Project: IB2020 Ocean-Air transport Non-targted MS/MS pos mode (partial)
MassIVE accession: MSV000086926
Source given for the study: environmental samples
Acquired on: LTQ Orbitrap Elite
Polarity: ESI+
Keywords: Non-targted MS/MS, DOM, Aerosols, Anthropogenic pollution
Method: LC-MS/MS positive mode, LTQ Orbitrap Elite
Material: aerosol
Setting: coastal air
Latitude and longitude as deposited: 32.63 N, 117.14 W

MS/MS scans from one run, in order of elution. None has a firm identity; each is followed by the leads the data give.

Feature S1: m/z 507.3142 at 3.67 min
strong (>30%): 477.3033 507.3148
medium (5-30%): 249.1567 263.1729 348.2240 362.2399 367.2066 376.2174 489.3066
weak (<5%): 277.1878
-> Losses from the precursor: CH2O to 477.3033.

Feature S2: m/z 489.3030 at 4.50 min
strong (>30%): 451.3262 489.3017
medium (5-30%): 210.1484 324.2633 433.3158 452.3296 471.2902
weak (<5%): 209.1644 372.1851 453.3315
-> Ion formula C24H42N4NaO5+; adduct and structure open. This ion alone may not settle the call.

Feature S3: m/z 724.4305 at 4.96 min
strong (>30%): 73.0279 [C3H5O2+] 89.0592 [C4H9O2+] 133.0854 [C6H13O3+]
medium (5-30%): 87.0435 [C4H7O2+] 107.0699 [C4H11O3+] 117.0540 [C5H9O3+] 131.0693 [C6H11O3+] 177.1121 [C8H17O4+] 205.1064 [C9H17O5+]
weak (<5%): 117.0901
-> Likely formula C31H62O17 ([M+NH4]+, ion C31H66NO17+). Class: Carboxylic acids and derivatives. (p = 0.82).
Ranked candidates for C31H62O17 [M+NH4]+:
  0.15 O=C(O)CCOCCOCCOCCOCCOCCOCCOCCOCCOCCOCCOCCOCCOCCOCCO
  0.10 O=COCCOCCOCCOCCOCCOCCOCCOCCOCCOCCOCCOCCOCCOCCOCCO (in silico)
  0.08 COC(=O)COCCOCCOCCOCCOCCOCCOCCOCCOCCOCCOCCOCCOCCOCCO
  0.67 something else

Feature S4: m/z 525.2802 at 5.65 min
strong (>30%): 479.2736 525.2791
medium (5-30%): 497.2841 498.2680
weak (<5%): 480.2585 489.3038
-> Losses from the precursor: HCN to 498.2680, CO to 497.2841, CH2O2 to 479.2736. Tentative formulas, best first: C26H41N2O9+, score 0.81. The first would be C26H40N2O9 as [M+H]+. If C26H41N2O9+: assigned ions: 498.2680 C25H40NO9+, 497.2841 C25H41N2O8+, 480.2585 C25H38NO8+, 479.2736 C25H39N2O7+.

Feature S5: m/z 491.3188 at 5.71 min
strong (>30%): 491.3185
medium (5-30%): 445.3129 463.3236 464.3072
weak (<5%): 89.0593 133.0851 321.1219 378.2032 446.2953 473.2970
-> Losses from the precursor: HCN to 464.3072, CO to 463.3236, CH2O2 to 445.3129. Fragments with one fitting formula: 133.0851 C6H13O3+, 89.0593 C4H9O2+.

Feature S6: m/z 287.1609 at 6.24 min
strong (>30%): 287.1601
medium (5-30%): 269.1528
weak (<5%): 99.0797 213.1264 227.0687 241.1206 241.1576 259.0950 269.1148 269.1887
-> Ion formula probably C16H24NaO3+. This ion alone may not settle the call.

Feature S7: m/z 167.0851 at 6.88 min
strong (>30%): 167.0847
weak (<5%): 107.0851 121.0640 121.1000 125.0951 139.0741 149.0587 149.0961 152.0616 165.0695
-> Ion formula probably C13H11+. Possibly formed in the source.

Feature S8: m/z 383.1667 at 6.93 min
strong (>30%): 383.1662 [C17H28NaO8+ precursor]
weak (<5%): 93.0694 [C7H9+] 95.0851 [C7H11+] 109.1004 [C8H13+] 112.9248 123.0416 [C5H8NaO2+] 133.1011 [C10H13+] 209.1142 [C10H18NaO3+] 279.1550 [C14H24NaO4+] 351.1740
-> Ion formula probably C17H28NaO8+. (p = 0.61)

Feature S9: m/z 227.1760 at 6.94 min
strong (>30%): 100.1115 [C6H14N+] 209.1640 [C12H21N2O+ (H2O lost)] 227.1745 [C12H23N2O2+ precursor]
weak (<5%): 125.0956 [C8H13O+] 189.1112
-> Likely formula C12H22N2O2 ([M+H]+, ion C12H23N2O2+). (p = 0.83).
Ranked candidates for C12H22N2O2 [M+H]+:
  0.37 1,8-diazacyclotetradecane-2,7-dione, O=C1CCCCC(=O)NCCCCCCN1
  0.63 something else

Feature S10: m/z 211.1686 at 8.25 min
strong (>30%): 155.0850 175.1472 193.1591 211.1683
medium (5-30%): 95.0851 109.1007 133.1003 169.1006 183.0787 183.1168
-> Ion formula C13H23O2+; adduct and structure open.

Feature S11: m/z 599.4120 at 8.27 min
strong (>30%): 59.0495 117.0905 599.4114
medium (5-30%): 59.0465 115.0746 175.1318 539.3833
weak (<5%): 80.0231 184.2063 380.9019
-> Fragments with one fitting formula: 117.0905 C6H13O2+, 115.0746 C6H11O2+, 59.0495 C3H7O+. Tentative formulas, best first: C31H60NaO9+, score 0.10.

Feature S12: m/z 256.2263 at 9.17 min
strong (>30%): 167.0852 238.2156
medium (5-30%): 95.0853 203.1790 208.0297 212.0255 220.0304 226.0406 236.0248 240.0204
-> Ion formula C15H30NO2+; adduct and structure open.
